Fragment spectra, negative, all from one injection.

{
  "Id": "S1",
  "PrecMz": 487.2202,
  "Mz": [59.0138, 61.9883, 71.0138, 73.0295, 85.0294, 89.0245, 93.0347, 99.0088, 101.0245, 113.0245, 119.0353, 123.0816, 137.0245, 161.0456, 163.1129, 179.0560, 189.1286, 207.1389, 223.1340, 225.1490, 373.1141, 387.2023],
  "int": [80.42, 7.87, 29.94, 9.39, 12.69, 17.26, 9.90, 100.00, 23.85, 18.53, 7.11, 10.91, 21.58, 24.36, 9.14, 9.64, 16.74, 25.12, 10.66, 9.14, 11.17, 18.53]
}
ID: Low-mass fragments fit 163.1129 C11H15O-, 161.0456 C6H9O5-, 123.0816 C8H11O-, 119.0353 C4H7O4-, 113.0245 C5H5O3-, 101.0245 C4H5O3-, 99.0088 C4H3O3-, 93.0347 C6H5O-, 89.0245 C3H5O3-, 85.0294 C4H5O2-, 73.0295 C3H5O2-, 71.0138 C3H3O2-, 59.0138 C2H3O2-. Possible markers: 161.0456 (hexose fragment), 113.0245 (hexuronic acid or hexose fragment), 89.0245 (lactate). Tentative formulas, best first: C23H35O11- (100% of fragment height). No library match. Collision energy 27.5.

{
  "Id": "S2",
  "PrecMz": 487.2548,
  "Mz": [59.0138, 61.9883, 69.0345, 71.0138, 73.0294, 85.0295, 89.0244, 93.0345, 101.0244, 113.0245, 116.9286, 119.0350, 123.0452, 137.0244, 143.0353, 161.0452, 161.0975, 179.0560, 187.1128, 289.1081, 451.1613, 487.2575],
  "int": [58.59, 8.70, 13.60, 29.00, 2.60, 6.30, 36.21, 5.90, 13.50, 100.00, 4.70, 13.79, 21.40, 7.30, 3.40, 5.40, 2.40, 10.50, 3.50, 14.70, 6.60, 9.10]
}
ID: C24H39O10-; most likely C24H40O10 as [M-H]-. No structure assigned. Confidence 0.79. Collision energy 27.5.
Peaks:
487.2575 = precursor
179.0560 = C6H11O6-
161.0452 = C6H9O5-
137.0244 = C7H5O3-
123.0452 = C7H7O2-
119.0350 = C4H7O4-
113.0245 = C5H5O3-
101.0244 = C4H5O3-
93.0345 = C6H5O-
89.0244 = C3H5O3-
85.0295 = C4H5O2-
71.0138 = C3H3O2-
69.0345 = C4H5O-
59.0138 = C2H3O2-

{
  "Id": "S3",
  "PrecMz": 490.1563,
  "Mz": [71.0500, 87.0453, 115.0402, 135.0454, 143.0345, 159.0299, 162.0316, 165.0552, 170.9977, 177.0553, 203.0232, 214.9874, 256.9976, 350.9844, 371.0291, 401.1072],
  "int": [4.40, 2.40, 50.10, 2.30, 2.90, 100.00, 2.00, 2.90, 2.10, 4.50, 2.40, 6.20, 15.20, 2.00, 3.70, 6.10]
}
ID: Ion formula probably C20H28NO13-. Confidence 0.58. Collision energy 27.5.
Peaks:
177.0553 = C10H9O3-
159.0299 = C6H7O5-
115.0402 = C5H7O3-
71.0500 = C4H7O-

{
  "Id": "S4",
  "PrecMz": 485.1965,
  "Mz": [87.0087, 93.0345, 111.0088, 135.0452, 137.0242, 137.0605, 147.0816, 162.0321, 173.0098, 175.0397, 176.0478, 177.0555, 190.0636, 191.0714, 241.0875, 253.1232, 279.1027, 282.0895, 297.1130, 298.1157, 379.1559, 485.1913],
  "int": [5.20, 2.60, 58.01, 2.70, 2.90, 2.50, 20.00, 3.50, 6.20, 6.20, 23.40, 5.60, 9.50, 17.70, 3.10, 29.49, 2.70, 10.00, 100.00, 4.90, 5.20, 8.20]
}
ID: Tentative formulas, best first: C30H29O6- (97% of fragment height); C22H33N2O8S- (97% of fragment height). If right, neutral C30H30O6, [M-H]-. Under C30H29O6-: peaks explained: 379.1559 C23H23O5-, 297.1130 C18H17O4-, 253.1232 C17H17O2-, 191.0714 C11H11O3-, 177.0555 C10H9O3-, 175.0397 C10H7O3-, 173.0098 C6H5O6-, 147.0816 C10H11O-, 111.0088 C5H3O3-, 87.0087 C3H3O3-. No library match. Collision energy 27.5.

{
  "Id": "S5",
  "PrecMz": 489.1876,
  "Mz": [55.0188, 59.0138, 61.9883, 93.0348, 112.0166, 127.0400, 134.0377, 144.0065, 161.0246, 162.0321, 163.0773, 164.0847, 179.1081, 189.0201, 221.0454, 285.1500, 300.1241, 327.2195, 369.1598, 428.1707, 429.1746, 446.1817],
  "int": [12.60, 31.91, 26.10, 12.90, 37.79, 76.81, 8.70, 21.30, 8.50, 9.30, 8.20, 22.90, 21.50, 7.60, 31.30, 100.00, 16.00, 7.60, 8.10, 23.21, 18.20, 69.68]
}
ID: Neutral losses: HNCO to 446.1817. Tentative formulas, best first: C24H29N2O9- (90% of fragment height). Under C24H29N2O9-: fragment formulas: 446.1817 C23H28NO8-, 428.1707 C23H26NO7-, 300.1241 C17H18NO4-, 285.1500 C18H21O3-, 221.0454 C11H9O5-, 179.1081 C11H15O2-, 163.0773 C10H11O2-, 161.0246 C9H5O3-, 127.0400 C6H7O3-, 93.0348 C6H5O-, 59.0138 C2H3O2-, 55.0188 C3H3O-. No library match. Collision energy 27.5.

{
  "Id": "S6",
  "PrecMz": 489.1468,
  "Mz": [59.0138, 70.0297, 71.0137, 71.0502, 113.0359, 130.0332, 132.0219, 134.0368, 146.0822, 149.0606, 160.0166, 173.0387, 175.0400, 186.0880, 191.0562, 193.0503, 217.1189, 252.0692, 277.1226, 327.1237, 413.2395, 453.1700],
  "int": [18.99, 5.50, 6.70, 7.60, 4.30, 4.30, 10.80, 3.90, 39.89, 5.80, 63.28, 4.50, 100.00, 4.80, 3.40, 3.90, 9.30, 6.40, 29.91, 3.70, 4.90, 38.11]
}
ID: Neutral losses: HCl to 453.1700. Low-mass fragments fit 146.0822 C6H12NO3-, 71.0502 C4H7O-, 71.0137 C3H3O2-, 70.0297 C3H4NO-, 59.0138 C2H3O2-. Formula: undetermined. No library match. Collision energy 27.5.

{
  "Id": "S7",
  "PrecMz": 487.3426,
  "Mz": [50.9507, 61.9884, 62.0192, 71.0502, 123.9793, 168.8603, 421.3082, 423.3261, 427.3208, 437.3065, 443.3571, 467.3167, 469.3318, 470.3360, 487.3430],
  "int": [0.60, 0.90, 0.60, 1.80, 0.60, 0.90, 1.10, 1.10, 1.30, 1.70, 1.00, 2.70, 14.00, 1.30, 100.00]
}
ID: Tentatively euscaphic acid, CC1CCC2(C(=O)O)CCC3(C)C(=CCC4C5(C)CC(O)C(O)C(C)(C)C5CCC43C)C2C1(C)O (C30H48O5, [M-H]-). Class: Prenol lipids. Confidence 0.51. Collision energy 27.5.
Peaks:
487.3430 = precursor
469.3318 = C30H45O4-
437.3065 = C29H41O3-
427.3208 = C28H43O3-
423.3261 = C29H43O2-
71.0502 = C4H7O-
Candidates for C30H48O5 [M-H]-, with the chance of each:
euscaphic acid, CC1CCC2(C(=O)O)CCC3(C)C(=CCC4C5(C)CC(O)C(O)C(C)(C)C5CCC43C)C2C1(C)O (51%)
uncaric acid, CC1CCC2(C(=O)O)CCC3(C)C(=CCC4C5(C)CCC(O)C(C)(C)C5C(O)CC43C)C2C1(C)O (17%)
CC1CCC2(C(=O)O)CCC34CC3(CCC3C5(C)CC(O)C(O)C(C)(C)C5CCC34C)C2C1(C)O (4%)
CC1CCC2(C(=O)O)CCC3(C)C(=CCC4C5(C)C(O)CC(O)C(C)(C)C5CCC43C)C2C1(C)O (3%)
something else (25%)

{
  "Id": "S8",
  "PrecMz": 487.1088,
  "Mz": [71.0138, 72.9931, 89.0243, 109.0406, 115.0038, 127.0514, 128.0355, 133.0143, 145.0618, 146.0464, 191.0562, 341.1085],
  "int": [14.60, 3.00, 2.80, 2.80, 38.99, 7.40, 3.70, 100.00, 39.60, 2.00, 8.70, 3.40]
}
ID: Ion formula probably C20H23O14-. Confidence 0.51. Collision energy 27.5.
Peaks:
191.0562 = C7H11O6-
133.0143 = C4H5O5-
115.0038 = C4H3O4-
71.0138 = C3H3O2-

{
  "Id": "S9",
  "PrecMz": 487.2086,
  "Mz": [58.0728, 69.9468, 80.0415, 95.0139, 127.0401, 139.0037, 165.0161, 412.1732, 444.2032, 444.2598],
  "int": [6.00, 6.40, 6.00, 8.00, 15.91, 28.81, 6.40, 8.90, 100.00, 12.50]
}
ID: Neutral losses: HNCO to 444.2032. Low-mass fragments fit 127.0401 C6H7O3-, 95.0139 C5H3O2-. Formula: undetermined. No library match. Collision energy 27.5.

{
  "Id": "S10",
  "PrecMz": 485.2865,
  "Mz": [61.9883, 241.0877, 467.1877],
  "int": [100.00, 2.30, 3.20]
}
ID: Ion formula probably C24H41N2O8-. Confidence 0.52. Collision energy 27.5.

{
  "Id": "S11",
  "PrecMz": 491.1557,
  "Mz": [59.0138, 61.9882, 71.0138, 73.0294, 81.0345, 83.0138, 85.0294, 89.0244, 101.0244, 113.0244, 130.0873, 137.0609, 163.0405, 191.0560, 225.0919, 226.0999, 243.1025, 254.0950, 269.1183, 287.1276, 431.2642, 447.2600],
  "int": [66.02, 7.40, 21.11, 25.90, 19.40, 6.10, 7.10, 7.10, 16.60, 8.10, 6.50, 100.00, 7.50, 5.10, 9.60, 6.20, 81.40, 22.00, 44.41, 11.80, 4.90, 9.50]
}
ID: Ion formula probably C24H27O11-. Confidence 0.62. Collision energy 27.5.
Peaks:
269.1183 = C17H17O3-
254.0950 = C16H14O3-•
243.1025 = C15H15O3-
225.0919 = C15H13O2-
191.0560 = C7H11O6-
163.0405 = C9H7O3-
137.0609 = C8H9O2-
113.0244 = C5H5O3-
101.0244 = C4H5O3-
89.0244 = C3H5O3-
85.0294 = C4H5O2-
83.0138 = C4H3O2-
81.0345 = C5H5O-
73.0294 = C3H5O2-
71.0138 = C3H3O2-
59.0138 = C2H3O2-

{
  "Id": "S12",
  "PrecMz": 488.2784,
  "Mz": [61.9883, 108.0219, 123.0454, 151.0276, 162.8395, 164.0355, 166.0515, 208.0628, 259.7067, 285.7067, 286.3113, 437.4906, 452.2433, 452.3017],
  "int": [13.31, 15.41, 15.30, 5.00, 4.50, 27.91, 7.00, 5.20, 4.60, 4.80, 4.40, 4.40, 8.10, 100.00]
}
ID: Neutral losses: HCl to 452.3017. Low-mass fragments fit 123.0454 C7H7O2-. Formula: undetermined. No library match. Collision energy 27.5.

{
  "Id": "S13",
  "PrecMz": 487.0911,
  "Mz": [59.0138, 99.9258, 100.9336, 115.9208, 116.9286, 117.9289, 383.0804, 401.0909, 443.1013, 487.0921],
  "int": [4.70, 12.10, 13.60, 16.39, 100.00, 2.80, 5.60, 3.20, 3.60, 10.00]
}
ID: Likely inorganic or metal-containing ion. Confidence 0.80. Collision energy 27.5.

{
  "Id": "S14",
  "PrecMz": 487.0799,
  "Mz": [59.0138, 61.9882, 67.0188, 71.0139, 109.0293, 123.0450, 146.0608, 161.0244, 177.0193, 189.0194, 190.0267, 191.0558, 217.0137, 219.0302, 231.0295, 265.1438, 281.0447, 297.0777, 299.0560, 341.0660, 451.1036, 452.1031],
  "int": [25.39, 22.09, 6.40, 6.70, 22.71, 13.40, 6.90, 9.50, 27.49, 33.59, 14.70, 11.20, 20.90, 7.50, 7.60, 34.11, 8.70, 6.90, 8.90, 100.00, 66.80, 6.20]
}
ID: Neutral losses: HCl to 451.1036. Low-mass fragments fit 123.0450 C7H7O2-, 109.0293 C6H5O2-, 71.0139 C3H3O2-, 67.0188 C4H3O-, 59.0138 C2H3O2-. Formula: undetermined. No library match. Collision energy 27.5.

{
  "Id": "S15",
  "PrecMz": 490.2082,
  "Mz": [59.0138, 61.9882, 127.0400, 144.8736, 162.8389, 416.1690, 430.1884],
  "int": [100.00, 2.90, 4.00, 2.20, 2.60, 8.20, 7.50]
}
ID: Ion formula probably C25H32NO9-. Confidence 0.82. Collision energy 27.5.
Peaks:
430.1884 = C23H28NO7-
127.0400 = C6H7O3-
59.0138 = C2H3O2-

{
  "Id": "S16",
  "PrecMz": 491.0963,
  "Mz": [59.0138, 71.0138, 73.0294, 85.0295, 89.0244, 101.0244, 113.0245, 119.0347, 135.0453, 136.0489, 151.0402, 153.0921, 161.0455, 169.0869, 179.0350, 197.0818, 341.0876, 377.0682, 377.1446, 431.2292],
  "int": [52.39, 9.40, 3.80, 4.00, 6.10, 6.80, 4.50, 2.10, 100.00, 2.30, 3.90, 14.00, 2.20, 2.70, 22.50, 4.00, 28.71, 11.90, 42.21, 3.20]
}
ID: C20H24ClO12-; most likely C20H24O12 as [M+Cl]-. No structure assigned. Confidence 0.84. Collision energy 27.5.
Peaks:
341.0876 = C15H17O9-
197.0818 = C10H13O4-
179.0350 = C9H7O4-
153.0921 = C9H13O2-
135.0453 = C8H7O2-
113.0245 = C5H5O3-
101.0244 = C4H5O3-
89.0244 = C3H5O3-
85.0295 = C4H5O2-
71.0138 = C3H3O2-
59.0138 = C2H3O2-

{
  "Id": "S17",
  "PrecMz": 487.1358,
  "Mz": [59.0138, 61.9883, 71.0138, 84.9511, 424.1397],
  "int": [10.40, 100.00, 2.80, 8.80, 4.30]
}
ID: Low-mass fragments fit 59.0138 C2H3O2-. Tentative formulas, best first: C23H23N2O10- (83% of fragment height). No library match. Collision energy 27.5.

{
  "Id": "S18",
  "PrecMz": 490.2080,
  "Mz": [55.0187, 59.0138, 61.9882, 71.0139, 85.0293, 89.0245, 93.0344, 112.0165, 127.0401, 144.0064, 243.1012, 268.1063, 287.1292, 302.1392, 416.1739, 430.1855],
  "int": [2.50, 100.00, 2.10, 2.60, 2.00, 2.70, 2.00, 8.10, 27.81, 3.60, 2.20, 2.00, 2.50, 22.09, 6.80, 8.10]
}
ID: Ion formula probably C25H32NO9-. Confidence 0.82. Collision energy 27.5.
Peaks:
302.1392 = C17H20NO4-
127.0401 = C6H7O3-
59.0138 = C2H3O2-

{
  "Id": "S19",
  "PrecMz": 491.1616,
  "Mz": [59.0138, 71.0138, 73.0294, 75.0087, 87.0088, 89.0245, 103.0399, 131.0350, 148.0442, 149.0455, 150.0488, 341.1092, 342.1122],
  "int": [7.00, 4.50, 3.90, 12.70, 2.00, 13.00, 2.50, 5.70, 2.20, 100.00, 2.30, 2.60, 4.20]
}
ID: Low-mass fragments fit 149.0455 C5H9O5-, 131.0350 C5H7O4-, 89.0245 C3H5O3-, 75.0087 C2H3O3-, 59.0138 C2H3O2-. Formula: undetermined. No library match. Collision energy 27.5.

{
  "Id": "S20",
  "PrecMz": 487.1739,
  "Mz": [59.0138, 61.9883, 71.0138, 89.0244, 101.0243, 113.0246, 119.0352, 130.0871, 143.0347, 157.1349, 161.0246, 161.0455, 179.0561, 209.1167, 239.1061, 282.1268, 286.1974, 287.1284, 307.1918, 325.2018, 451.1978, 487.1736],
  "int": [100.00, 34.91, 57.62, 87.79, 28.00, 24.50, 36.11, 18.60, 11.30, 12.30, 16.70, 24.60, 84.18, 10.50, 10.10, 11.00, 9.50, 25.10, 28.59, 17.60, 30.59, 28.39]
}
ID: Ion formula probably C23H32ClO9-. Confidence 0.63. Collision energy 27.5.
Peaks:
487.1736 = precursor
451.1978 = C23H31O9-
325.2018 = C18H29O5-
307.1918 = C18H27O4-
287.1284 = C17H19O4-
239.1061 = C10H20ClO4-
179.0561 = C6H11O6-
161.0455 = C6H9O5-
161.0246 = C9H5O3-
143.0347 = C6H7O4-
119.0352 = C4H7O4-
113.0246 = C5H5O3-
101.0243 = C4H5O3-
89.0244 = C3H5O3-
71.0138 = C3H3O2-
59.0138 = C2H3O2-

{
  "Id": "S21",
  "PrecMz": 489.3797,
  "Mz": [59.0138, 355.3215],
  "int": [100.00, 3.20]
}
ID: Ion formula probably C27H53O7-. Confidence 0.86. Collision energy 27.5.
Peaks:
59.0138 = C2H3O2-

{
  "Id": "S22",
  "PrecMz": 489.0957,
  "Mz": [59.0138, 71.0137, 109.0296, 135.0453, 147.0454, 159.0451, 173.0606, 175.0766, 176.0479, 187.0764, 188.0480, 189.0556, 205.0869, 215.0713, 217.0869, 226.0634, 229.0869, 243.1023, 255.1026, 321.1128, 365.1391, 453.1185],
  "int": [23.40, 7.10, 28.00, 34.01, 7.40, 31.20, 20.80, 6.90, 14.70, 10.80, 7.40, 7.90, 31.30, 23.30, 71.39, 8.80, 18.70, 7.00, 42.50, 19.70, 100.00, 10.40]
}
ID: C24H22ClO9-; most likely C24H22O9 as [M+Cl]-. No structure assigned. Confidence 0.77. Collision energy 27.5.
Peaks:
453.1185 = C24H21O9-
365.1391 = C22H21O5-
321.1128 = C20H17O4-
255.1026 = C16H15O3-
243.1023 = C15H15O3-
229.0869 = C14H13O3-
217.0869 = C13H13O3-
215.0713 = C13H11O3-
205.0869 = C12H13O3-
189.0556 = C11H9O3-
187.0764 = C12H11O2-
176.0479 = C10H8O3-•
175.0766 = C11H11O2-
173.0606 = C11H9O2-
159.0451 = C10H7O2-
147.0454 = C9H7O2-
135.0453 = C8H7O2-
109.0296 = C6H5O2-
71.0137 = C3H3O2-
59.0138 = C2H3O2-

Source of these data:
Organism listed for the study: Stemona japonica
Mass spectrometer: Q Exactive
Data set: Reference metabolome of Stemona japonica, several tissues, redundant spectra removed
